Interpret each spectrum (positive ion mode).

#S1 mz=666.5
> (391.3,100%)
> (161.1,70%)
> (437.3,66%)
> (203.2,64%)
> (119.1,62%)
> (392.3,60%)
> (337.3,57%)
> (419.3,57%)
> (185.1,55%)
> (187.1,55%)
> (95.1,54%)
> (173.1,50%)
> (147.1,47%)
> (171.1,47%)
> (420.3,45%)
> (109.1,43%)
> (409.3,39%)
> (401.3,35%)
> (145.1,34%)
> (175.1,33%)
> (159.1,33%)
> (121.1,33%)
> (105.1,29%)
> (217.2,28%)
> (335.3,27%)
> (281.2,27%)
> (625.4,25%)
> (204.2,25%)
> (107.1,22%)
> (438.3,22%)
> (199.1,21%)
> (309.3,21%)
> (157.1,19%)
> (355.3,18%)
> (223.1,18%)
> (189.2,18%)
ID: Tentative composition C37H64NO9+. Confidence 0.59. tR 3.9 min.

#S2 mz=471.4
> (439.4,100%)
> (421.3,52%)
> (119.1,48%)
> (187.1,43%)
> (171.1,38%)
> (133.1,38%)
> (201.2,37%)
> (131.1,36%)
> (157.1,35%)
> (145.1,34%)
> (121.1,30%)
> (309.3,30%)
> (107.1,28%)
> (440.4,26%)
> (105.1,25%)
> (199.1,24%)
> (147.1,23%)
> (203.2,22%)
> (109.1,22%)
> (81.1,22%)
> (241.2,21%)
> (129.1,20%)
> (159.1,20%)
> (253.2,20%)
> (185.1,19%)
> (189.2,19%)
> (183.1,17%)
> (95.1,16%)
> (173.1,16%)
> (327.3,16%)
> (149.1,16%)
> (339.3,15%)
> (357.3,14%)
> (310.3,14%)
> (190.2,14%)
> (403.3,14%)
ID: Tentative composition C31H51O3+. Confidence 0.86. tR 5.2 min.

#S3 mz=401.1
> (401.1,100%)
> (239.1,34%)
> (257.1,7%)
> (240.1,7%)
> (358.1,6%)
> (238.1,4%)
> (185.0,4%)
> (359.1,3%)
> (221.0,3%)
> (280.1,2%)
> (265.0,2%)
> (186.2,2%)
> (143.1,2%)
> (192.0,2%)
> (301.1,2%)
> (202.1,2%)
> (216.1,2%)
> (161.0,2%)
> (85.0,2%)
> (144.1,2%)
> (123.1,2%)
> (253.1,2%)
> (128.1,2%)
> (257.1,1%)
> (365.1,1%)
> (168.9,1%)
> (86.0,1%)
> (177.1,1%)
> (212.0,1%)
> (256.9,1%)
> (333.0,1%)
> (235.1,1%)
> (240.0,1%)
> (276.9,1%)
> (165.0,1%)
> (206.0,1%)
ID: Likely formula C19H22O8 ([M+Na]+, ion C19H22NaO8+). Confidence 0.82. tR 2.7 min.

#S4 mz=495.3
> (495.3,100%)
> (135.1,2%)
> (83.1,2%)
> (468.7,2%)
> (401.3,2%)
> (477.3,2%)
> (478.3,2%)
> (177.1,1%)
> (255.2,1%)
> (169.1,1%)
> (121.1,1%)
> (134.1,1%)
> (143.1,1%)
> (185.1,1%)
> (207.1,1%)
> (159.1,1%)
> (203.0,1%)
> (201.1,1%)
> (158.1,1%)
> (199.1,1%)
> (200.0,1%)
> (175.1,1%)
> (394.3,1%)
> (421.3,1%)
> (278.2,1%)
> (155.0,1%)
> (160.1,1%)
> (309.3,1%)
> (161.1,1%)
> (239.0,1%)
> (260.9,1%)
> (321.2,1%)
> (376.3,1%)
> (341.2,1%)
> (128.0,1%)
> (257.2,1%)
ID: Tentative composition C30H48NaO4+. This ion alone may not settle the call. tR 4.2 min.

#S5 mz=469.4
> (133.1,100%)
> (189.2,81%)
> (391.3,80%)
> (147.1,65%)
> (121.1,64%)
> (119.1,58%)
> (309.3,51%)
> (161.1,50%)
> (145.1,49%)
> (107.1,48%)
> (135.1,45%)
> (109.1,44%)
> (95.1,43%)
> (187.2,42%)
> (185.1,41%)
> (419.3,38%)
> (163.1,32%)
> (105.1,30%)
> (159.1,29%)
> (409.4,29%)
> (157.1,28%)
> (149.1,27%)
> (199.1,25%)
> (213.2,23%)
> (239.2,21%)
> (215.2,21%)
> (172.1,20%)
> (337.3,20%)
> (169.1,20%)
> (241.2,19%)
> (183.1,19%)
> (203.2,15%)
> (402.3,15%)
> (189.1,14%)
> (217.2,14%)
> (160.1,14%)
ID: Tentative composition C31H49O3+. Confidence 0.71. tR 3.9 min.

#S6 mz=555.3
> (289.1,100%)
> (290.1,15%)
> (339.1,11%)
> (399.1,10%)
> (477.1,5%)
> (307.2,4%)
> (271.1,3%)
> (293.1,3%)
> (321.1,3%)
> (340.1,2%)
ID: Tentative composition C30H44NaO8+. Confidence 0.67. tR 3.1 min.

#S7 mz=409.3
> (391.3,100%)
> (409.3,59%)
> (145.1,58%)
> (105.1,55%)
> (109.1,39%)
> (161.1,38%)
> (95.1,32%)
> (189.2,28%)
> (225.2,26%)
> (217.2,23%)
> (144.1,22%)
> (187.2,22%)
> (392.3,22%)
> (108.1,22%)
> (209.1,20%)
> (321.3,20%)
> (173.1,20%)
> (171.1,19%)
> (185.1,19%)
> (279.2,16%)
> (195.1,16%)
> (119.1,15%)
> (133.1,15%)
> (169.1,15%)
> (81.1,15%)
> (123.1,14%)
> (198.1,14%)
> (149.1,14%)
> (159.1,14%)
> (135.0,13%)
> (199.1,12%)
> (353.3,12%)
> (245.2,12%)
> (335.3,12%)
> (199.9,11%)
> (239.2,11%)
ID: Tentative composition C29H45O+. tR 4.1 min.

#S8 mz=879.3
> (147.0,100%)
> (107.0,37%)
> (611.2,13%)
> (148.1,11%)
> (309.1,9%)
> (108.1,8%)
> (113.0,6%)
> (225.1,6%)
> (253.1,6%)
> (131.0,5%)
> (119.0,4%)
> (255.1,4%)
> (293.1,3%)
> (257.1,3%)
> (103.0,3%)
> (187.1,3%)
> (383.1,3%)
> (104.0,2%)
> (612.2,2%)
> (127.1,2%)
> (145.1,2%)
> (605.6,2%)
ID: Likely formula C41H50O21 ([M+H]+, ion C41H51O21+). Confidence 0.75. tR 2.9 min.
Ranked candidates for C41H50O21 [M+H]+: COC(=O)C1CC(=O)OCC2OC(OC(CC(C)C)(C(=O)OCc3ccc(OC4OC(CO)C(O)C(O)C4O)cc3)CC(=O)O1)C(OC(=O)C=Cc1ccc(O)cc1)C(O)C2O (in silico): 0.11; not listed: 0.89

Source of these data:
Acquired on: Maxis II HD Bruker q-TOF
Preparation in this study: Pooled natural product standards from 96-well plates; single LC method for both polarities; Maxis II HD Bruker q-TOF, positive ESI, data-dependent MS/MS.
Run type: standard
Project: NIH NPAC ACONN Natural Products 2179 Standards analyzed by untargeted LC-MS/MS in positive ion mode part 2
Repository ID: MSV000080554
